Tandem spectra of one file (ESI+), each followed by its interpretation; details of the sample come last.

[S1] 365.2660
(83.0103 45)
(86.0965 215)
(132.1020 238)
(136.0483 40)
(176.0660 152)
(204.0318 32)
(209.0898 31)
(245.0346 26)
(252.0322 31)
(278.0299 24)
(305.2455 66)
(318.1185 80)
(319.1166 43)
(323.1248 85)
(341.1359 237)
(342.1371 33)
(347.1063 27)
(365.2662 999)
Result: Precursor loses C2H4O2 to 305.2455. Low-mass fragments fit 132.1020 C6H14NO2+, 86.0965 C5H12N+. No formula scored well. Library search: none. It comes off at 0.5 min.

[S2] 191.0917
(57.0338 999) = C3H5O+
(58.0372 34)
(59.0494 35)
(75.0441 944) = C3H7O2+
(76.0475 29)
(83.0492 24)
(87.0441 92) = C4H7O2+
(101.0598 29)
(117.0548 21)
(131.0704 182) = C6H11O3+ (C2H4O2 lost)
(149.0810 48) = C6H13O4+ (C2H2O lost)
(174.1490 33)
(191.0914 65) = C8H15O5+ precursor
Result: C8H15O5+; most likely C8H14O5 as [M+H]+. No structure assigned. (p = 0.76). It comes off at 0.6 min.

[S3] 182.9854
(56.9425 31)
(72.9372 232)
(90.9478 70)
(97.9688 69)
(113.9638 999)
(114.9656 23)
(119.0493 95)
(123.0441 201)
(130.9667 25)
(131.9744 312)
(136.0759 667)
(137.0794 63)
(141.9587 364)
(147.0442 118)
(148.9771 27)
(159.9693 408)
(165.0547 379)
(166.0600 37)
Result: Reads as iron adduct ion (FeC5H7N2O2+). (p = 0.77). It comes off at 0.6 min.

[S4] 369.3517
(81.0700 195) = C6H9+
(83.0855 136) = C6H11+
(95.0856 242) = C7H11+
(109.1013 251) = C8H13+
(110.0714 355)
(121.1012 97) = C9H13+
(123.1169 107) = C9H15+
(135.1169 290) = C10H15+
(147.1169 427) = C11H15+
(149.1326 133) = C11H17+
(156.0771 112)
(161.1326 380) = C12H17+
(175.1482 163) = C13H19+
(251.1366 156)
(280.1658 316)
(324.1555 464)
(326.1710 102)
(369.3516 999) = C27H45+ precursor
Result: Composition C27H45+; not identified further. Likely class: Steroids and steroid derivatives. (p = 0.96). It comes off at 0.6 min.
Chance of each structure for C27H46O [M+H-H2O]+: 0.28 Cholesterol, CC(C)CCCC(C)C1CCC2C3CC=C4CC(O)CCC4(C)C3CCC12C | 0.08 5alpha-cholest-7-en-3beta-ol, CC(C)CCCC(C)C1CCC2C3=CCC4CC(O)CCC4(C)C3CCC21C | 0.04 CC(C)CCCC(C)C1CCC2C3C(O)CC4=CCCCC4(C)C3CCC12C | 0.60 something else

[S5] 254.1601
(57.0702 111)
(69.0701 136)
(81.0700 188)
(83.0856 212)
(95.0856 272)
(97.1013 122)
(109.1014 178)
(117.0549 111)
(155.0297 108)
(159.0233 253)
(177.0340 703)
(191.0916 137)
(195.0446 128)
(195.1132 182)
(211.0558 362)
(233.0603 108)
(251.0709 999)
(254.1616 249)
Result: Ion formula probably C10H24NO6+. The call may need more than this one scan. Some main peaks are unassigned, so the spectrum may be mixed. It comes off at 0.6 min.

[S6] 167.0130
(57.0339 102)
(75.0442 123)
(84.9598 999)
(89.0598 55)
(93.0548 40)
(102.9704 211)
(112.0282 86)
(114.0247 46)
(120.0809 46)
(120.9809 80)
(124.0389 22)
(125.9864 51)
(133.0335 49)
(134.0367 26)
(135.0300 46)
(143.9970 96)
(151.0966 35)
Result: Reads as calcium adduct ion (CaC5H7N2O2+). This scan alone may not settle the call. (p = 0.84). It comes off at 0.6 min.

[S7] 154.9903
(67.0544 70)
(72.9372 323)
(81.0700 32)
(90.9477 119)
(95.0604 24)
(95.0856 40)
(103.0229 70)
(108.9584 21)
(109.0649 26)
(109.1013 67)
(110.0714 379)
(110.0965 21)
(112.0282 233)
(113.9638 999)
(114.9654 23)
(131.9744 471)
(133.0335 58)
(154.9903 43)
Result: Likely inorganic or metal-containing ion. (p = 0.80). It comes off at 0.6 min.

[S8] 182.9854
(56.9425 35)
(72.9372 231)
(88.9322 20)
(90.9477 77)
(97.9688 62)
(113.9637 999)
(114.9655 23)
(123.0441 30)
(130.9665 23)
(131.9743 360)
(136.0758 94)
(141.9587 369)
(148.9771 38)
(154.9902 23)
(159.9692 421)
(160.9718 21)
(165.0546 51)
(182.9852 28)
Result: Likely inorganic or metal-containing ion. (p = 0.80). It comes off at 0.7 min.

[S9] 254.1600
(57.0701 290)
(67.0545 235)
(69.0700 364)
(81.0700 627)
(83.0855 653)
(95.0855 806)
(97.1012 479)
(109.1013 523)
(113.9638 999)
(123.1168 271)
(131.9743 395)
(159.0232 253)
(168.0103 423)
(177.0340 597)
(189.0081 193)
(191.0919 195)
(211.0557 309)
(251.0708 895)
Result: Ion formula probably C10H24NO6+. The call may need more than this one scan. It comes off at 0.7 min.

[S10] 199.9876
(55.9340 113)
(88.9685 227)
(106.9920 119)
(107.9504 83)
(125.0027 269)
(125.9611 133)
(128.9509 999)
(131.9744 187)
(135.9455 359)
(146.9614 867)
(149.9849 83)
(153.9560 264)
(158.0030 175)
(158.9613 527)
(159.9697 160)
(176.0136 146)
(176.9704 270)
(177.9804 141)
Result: Likely inorganic or metal-containing ion. (p = 0.80). It comes off at 0.7 min.

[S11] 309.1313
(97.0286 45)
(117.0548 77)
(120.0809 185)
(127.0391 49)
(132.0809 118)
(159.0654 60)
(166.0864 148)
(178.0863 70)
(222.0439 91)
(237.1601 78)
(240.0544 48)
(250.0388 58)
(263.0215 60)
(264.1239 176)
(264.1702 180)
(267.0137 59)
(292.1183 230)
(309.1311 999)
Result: Low-mass fragments fit 132.0809 C9H10N+, 127.0391 C6H7O3+, 120.0809 C8H10N+, 117.0548 C5H9O3+, 97.0286 C5H5O2+. No formula scored well. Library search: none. It comes off at 0.7 min.

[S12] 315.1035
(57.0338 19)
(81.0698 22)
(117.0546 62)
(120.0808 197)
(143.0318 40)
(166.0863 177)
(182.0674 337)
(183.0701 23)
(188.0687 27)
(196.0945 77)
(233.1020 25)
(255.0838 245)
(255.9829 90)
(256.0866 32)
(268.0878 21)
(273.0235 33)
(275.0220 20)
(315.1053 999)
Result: Low-mass fragments fit 117.0546 C5H9O3+, 81.0698 C6H9+, 57.0338 C3H5O+. No formula scored well. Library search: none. It comes off at 0.7 min.

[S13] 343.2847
(57.0702 796) = C4H9+
(69.0700 507) = C5H9+
(71.0856 635) = C5H11+
(81.0700 574) = C6H9+
(83.0856 708) = C6H11+
(85.1012 416) = C6H13+
(95.0856 517) = C7H11+
(97.1014 498) = C7H13+
(107.0854 289) = C8H11+
(109.1012 352) = C8H13+
(121.1011 396) = C9H13+
(135.1170 505) = C10H15+
(139.1121 290) = C9H15O+
(149.1325 464) = C11H17+
(231.0842 963)
(247.2425 744) = C18H31+ (C2H8O4 lost)
(265.2529 999) = C18H33O+ (C2H6O3 lost)
(302.0009 502)
Result: [M+H]+ of C20H38O4; a weak lead is 9-acetyloxyoctadecanoic acid, CCCCCCCCCC(CCCCCCCC(=O)O)OC(C)=O or something close to it. Likely class: Fatty Acyls. (p = 0.51). It comes off at 0.8 min.
Chance of each structure for C20H38O4 [M+H]+: 0.04 9-acetyloxyoctadecanoic acid, CCCCCCCCCC(CCCCCCCC(=O)O)OC(C)=O | 0.04 12-acetyloxyoctadecanoic acid, CCCCCCC(CCCCCCCCCCC(=O)O)OC(C)=O | 0.04 8-acetyloxyoctadecanoic acid, CCCCCCCCCCC(CCCCCCC(=O)O)OC(C)=O | 0.03 10-acetyloxyoctadecanoic acid, CCCCCCCCC(CCCCCCCCC(=O)O)OC(C)=O | 0.85 something else

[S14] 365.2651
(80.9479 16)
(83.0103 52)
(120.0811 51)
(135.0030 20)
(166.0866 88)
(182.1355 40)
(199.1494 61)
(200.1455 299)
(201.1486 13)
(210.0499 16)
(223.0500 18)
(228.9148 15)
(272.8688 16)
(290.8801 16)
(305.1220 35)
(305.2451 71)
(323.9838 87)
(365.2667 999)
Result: Precursor loses C2H4O2 to 305.2451. Low-mass fragments fit 120.0811 C8H10N+. No formula scored well. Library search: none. It comes off at 0.8 min.

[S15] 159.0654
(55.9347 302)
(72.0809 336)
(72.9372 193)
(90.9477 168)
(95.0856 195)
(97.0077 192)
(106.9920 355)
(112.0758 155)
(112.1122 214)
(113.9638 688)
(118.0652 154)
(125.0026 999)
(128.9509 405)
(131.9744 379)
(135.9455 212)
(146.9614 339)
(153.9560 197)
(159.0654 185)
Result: Ion formula probably C7H11O4+. The call may need more than this one scan. Some main peaks are unassigned, so the spectrum may be mixed. It comes off at 0.8 min.

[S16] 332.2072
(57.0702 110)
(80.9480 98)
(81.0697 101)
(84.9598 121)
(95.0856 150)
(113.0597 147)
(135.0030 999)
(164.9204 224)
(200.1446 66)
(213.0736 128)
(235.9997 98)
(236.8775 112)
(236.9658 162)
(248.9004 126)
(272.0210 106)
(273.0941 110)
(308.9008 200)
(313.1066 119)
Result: Ion formula probably C16H30NO6+. The call may need more than this one scan. Some main peaks are unassigned, so the spectrum may be mixed. It comes off at 0.8 min.

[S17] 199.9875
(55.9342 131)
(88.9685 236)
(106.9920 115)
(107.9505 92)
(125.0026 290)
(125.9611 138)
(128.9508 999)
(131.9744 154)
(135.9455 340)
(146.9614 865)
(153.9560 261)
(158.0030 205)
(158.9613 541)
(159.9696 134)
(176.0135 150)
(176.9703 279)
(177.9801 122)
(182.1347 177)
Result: Likely inorganic or metal-containing ion. (p = 0.80). It comes off at 0.8 min.

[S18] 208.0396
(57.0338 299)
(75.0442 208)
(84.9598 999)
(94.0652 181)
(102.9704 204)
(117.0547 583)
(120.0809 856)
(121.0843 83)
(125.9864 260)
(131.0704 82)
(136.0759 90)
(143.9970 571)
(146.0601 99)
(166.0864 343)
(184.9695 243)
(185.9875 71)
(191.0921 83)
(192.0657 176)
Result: Low-mass fragments fit 131.0704 C6H11O3+, 117.0547 C5H9O3+, 75.0442 C3H7O2+, 57.0338 C3H5O+. No formula scored well. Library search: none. It comes off at 0.8 min.

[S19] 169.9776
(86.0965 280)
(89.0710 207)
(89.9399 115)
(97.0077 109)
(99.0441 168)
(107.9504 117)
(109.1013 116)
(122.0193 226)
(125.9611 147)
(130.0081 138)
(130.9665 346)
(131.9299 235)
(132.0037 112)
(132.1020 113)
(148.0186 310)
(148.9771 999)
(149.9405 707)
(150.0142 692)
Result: Likely inorganic or metal-containing ion. This scan alone may not settle the call. (p = 0.78). It comes off at 0.8 min.

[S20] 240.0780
(89.0598 148)
(95.0857 157) = C7H11+
(125.0155 165) = C7H6Cl+
(127.0125 189)
(138.9947 158) = C7H4ClO+
(151.9837 136)
(163.0310 407) = C10H8Cl+ (C2H7NO2 lost)
(177.0467 715) = C11H10Cl+ (CH5NO2 lost)
(179.0260 169) = C10H8ClO+ (C2H7NO lost)
(181.0592 173)
(195.0574 337) = C11H12ClO+ (CH3NO lost)
(198.1126 394)
(205.0418 999) = C12H10ClO+ (H2O + NH3 lost)
(209.0540 207)
(222.0674 135) = C12H13ClNO+ (H2O lost)
(222.0863 205)
(223.0524 491) = C12H12ClO2+ (NH3 lost)
(240.0781 535) = C12H15ClNO2+ precursor
Result: Ion formula probably C12H15ClNO2+. (p = 0.73). It comes off at 0.8 min.
Chance of each structure: 0.22 Hydroxynorketamine, NC1(c2ccccc2Cl)CCCC(O)C1=O as [M+H]+ | 0.06 3-[(4-chlorophenyl)methylidene]pentane-2,4-dione, CC(=O)C(=Cc1ccc(Cl)cc1)C(C)=O as [M+NH4]+ | 0.72 something else

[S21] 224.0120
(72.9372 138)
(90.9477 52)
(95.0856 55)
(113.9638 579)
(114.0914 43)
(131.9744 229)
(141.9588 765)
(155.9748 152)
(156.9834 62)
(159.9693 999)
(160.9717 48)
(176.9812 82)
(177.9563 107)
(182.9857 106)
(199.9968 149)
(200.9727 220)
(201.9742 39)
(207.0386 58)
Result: Likely inorganic or metal-containing ion. (p = 0.80). It comes off at 0.8 min.

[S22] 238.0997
(57.0703 48) = C4H9+
(67.0545 75) = C5H7+
(69.0700 51) = C5H9+
(81.0700 63) = C6H9+
(89.0598 80)
(90.9767 49)
(95.0856 72) = C7H11+
(103.0391 51)
(125.0154 368) = C7H6Cl+ chlorobenzyl
(129.0546 66)
(152.0262 49) = C8H7ClN+ (C5H10O lost)
(163.0309 71) = C10H8Cl+ (C3H9NO lost)
(179.0623 335) = C11H12Cl+ (C2H5NO lost)
(198.1127 242)
(207.0574 431) = C12H12ClO+ (CH5N lost)
(220.0889 440) = C13H15ClN+ (H2O lost)
(221.0922 50)
(238.0996 999) = C13H17ClNO+ precursor
Result: Likely Ketamine, CNC1(c2ccccc2Cl)CCCCC1=O (C13H16ClNO, [M+H]+). Likely class: Benzene and substituted derivatives. (p = 0.80). It comes off at 0.8 min.
Chance of each structure for C13H16ClNO [M+H]+: 0.80 Ketamine, CNC1(c2ccccc2Cl)CCCCC1=O | 0.05 1-(2-Chloro-N-methylbenzimidoyl)cyclopentanol, CN=C(c1ccccc1Cl)C1(O)CCCC1 | 0.04 1-(2-chlorophenyl)-2-methyliminocyclohexan-1-ol, CN=C1CCCCC1(O)c1ccccc1Cl | 0.11 something else

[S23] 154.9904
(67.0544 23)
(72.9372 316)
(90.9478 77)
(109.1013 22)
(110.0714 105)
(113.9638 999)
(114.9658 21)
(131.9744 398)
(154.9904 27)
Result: Likely inorganic or metal-containing ion. (p = 0.80). It comes off at 0.8 min.

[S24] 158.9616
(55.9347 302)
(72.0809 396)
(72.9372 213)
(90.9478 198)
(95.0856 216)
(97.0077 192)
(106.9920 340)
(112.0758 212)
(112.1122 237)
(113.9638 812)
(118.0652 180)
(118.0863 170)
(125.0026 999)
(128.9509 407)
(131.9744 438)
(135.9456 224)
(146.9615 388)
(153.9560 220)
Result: Likely inorganic or metal-containing ion. (p = 0.80). It comes off at 0.8 min.

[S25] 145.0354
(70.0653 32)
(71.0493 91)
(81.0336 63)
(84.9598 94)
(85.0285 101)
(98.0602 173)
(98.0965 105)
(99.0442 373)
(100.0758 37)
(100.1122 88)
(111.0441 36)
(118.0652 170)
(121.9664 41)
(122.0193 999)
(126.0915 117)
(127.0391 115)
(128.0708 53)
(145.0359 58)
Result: Low-mass fragments fit 99.0442 C5H7O2+, 85.0285 C4H5O2+, 81.0336 C5H5O+, 71.0493 C4H7O+. No formula scored well. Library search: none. It comes off at 0.8 min.

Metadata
Sample origin: Baboon
Instrument: Q Exactive
Preparation in this study: Polar C18 column, positive polarity, Q Exactive Plus, data-dependent MS2.
Study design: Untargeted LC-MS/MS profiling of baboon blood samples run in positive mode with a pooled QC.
Sample: method: Polar C18, positive polarity, Q Exactive Plus, ddMS2; material: blood
Dataset: UTEP Baboon Blood Polar-C18 Positive-Polarity QExactivePlus ddMS2
Accession: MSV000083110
